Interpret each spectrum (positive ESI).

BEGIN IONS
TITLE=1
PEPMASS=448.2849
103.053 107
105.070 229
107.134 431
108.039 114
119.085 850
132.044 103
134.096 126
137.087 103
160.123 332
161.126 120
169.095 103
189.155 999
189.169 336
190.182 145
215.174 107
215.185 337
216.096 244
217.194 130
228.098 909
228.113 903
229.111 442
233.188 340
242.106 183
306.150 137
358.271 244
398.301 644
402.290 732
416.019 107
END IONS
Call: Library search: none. Formula: undetermined. By mass alone: 134.096 C9H12N+, 119.085 C9H11+, 105.070 C8H9+. RT = 2.4 min Energy setting: 20.

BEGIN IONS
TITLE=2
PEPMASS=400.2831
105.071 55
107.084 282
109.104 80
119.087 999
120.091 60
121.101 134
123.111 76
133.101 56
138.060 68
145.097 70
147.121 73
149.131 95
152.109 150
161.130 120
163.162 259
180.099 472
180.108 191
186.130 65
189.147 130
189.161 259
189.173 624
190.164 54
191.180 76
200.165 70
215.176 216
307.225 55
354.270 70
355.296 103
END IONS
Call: Best ion formula, uncertain: C25H38NO3+. A better scan would help confirm this. RT = 2.4 min Energy setting: 20.

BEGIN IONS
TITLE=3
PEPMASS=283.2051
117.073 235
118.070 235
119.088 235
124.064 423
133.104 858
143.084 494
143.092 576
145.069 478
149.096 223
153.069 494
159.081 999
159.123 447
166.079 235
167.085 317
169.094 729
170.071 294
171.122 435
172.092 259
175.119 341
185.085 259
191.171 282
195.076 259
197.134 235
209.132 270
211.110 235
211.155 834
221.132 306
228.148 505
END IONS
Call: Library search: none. Formula: undetermined. By mass alone: 149.096 C10H13O+. RT = 2.4 min Energy setting: 20.

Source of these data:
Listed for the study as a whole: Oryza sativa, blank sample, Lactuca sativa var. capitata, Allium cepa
Mass spectrometer: Waters Xevo G2 Q-Tof
This injection: organism: Zingiber mioga; tissue: spike inflorescence
Study: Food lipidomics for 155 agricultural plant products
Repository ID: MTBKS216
